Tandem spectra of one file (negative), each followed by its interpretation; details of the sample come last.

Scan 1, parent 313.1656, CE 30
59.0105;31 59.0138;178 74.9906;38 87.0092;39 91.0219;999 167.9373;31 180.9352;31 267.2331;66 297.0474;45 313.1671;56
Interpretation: Best ion formula, uncertain: C16H25O6-. A better scan would help confirm this. Some main peaks are unassigned, so the spectrum may be mixed. The spectrum may be mixed. Observed at 4.6 min.

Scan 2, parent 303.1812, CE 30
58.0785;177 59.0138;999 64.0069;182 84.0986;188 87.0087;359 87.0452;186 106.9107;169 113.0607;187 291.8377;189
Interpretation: Best ion formula, uncertain: C15H27O6-. The spectrum may be mixed. Observed at 4.6 min.
Peak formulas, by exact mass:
  113.0607: C6H9O2-
  87.0452: C4H7O2-
  87.0087: C3H3O3-
  59.0138: C2H3O2-

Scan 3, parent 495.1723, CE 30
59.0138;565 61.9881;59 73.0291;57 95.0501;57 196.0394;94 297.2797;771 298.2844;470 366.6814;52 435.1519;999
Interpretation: Mass differences fit C2H4O2 to 435.1519. No formula scored well. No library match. The spectrum may be mixed. Observed at 4.6 min.

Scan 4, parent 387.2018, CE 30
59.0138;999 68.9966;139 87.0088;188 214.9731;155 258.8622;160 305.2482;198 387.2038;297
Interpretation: Ion formula C19H31O8-; adduct and structure open. A better scan would help confirm this. The spectrum may be mixed. Observed at 4.6 min.
Peak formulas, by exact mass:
  387.2038: C19H31O8- (precursor)
  87.0088: C3H3O3-
  59.0138: C2H3O2-

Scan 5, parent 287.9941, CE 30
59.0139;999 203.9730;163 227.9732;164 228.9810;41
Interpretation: Mass differences fit C2H4O2 to 227.9732. Ranked ion formulas (unconfirmed): C8H8N3O5P2- (93% of fragment height); C6H11NO8PS- (96% of fragment height). If right, neutral C8H9N3O5P2, [M-H]-. Assuming C8H8N3O5P2-: assigned ions: 227.9732 C6H4N3O3P2-, 203.9730 C4H4N3O3P2-, 59.0139 C2H3O2-. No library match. Observed at 4.6 min.

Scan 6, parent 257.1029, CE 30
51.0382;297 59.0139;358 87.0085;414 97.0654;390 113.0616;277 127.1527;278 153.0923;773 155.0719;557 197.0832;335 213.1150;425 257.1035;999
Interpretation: Best ion formula, uncertain: C12H17O6-. The spectrum may be mixed. Observed at 4.6 min.
Peak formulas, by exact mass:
  257.1035: C12H17O6- (precursor)
  155.0719: C8H11O3-
  153.0923: C9H13O2-
  113.0616: C6H9O2-
  97.0654: C6H9O-
  87.0085: C3H3O3-
  59.0139: C2H3O2-

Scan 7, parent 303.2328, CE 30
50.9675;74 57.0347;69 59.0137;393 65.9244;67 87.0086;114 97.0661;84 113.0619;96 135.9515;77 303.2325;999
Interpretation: Ion C20H31O2-, likely [M-H]- of C20H32O2; structure open. The spectrum may be mixed. Observed at 4.6 min.
Peak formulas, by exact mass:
  303.2325: C20H31O2- (precursor)
  97.0661: C6H9O-
  59.0137: C2H3O2-
  57.0347: C3H5O-

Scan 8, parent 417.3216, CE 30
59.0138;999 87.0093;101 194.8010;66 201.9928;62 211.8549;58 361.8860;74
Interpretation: Best ion formula, uncertain: C23H45O6-. The spectrum may be mixed. Observed at 4.6 min.
Peak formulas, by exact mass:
  87.0093: C3H3O3-
  59.0138: C2H3O2-

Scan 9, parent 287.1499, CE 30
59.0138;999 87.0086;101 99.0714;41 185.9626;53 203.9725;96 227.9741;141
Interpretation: Best ion formula, uncertain: C14H23O6-. The spectrum may be mixed. Observed at 4.6 min.
Peak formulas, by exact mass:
  87.0086: C3H3O3-
  59.0138: C2H3O2-

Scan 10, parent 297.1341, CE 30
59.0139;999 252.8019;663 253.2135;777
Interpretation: Ion formula C15H21O6-; adduct and structure open. A better scan would help confirm this. The spectrum may be mixed. Observed at 4.6 min.

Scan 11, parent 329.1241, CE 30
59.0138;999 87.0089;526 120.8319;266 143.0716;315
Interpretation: Best ion formula, uncertain: C15H21O8-. A better scan would help confirm this. The spectrum may be mixed. Observed at 4.6 min.
Peak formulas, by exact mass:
  143.0716: C7H11O3-
  87.0089: C3H3O3-
  59.0138: C2H3O2-

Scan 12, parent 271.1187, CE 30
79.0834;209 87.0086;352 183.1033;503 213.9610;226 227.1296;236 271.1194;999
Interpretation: Best ion formula, uncertain: C13H19O6-. Observed at 4.6 min.
Peak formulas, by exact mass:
  271.1194: C13H19O6- (precursor)
  227.1296: C12H19O4- (CO2 lost)
  183.1033: C10H15O3- (C3H4O3 lost)
  87.0086: C3H3O3-

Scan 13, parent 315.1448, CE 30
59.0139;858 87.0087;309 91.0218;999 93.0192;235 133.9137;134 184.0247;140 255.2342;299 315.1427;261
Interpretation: Ion formula C15H23O7-; adduct and structure open. Another ion of the same compound would help confirm this. The spectrum may be mixed. Observed at 4.6 min.

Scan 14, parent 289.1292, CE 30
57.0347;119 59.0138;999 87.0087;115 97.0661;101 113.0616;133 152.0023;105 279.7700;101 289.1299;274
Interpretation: Best ion formula, uncertain: C13H21O7-. The spectrum may be mixed. Observed at 4.6 min.
Peak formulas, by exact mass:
  289.1299: C13H21O7- (precursor)
  113.0616: C6H9O2-
  97.0661: C6H9O-
  87.0087: C3H3O3-
  59.0138: C2H3O2-
  57.0347: C3H5O-

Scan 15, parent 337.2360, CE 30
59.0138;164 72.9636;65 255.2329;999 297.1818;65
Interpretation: Best ion formula, uncertain: C18H34NaO4-. Another ion of the same compound would help confirm this. Observed at 4.6 min.
Peak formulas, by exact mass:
  255.2329: C16H31O2- (C2H3NaO2 lost)
  59.0138: C2H3O2-

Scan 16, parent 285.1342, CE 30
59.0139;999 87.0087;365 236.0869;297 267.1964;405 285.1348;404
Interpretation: Best ion formula, uncertain: C14H21O6-. The spectrum may be mixed. Observed at 4.6 min.
Peak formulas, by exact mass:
  285.1348: C14H21O6- (precursor)
  87.0087: C3H3O3-
  59.0139: C2H3O2-

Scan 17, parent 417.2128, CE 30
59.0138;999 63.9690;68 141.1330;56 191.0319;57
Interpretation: Ion formula C20H33O9-; adduct and structure open. A better scan would help confirm this. The spectrum may be mixed. Observed at 4.7 min.
Peak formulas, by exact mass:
  59.0138: C2H3O2-

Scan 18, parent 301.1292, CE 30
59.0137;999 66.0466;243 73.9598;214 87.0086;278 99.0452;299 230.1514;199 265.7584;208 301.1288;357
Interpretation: Best ion formula, uncertain: C14H21O7-. The spectrum may be mixed. Observed at 4.7 min.
Peak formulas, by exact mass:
  301.1288: C14H21O7- (precursor)
  99.0452: C5H7O2-
  87.0086: C3H3O3-
  59.0137: C2H3O2-

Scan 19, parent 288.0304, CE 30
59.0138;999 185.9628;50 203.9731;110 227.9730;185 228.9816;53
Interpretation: Ranked ion formulas (unconfirmed): C11H12Cl2N3O2- (100% of fragment height). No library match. The spectrum may be mixed. Observed at 4.7 min.

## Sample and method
Instrument: Thermo Orbitrap ID-X Tribrid
Study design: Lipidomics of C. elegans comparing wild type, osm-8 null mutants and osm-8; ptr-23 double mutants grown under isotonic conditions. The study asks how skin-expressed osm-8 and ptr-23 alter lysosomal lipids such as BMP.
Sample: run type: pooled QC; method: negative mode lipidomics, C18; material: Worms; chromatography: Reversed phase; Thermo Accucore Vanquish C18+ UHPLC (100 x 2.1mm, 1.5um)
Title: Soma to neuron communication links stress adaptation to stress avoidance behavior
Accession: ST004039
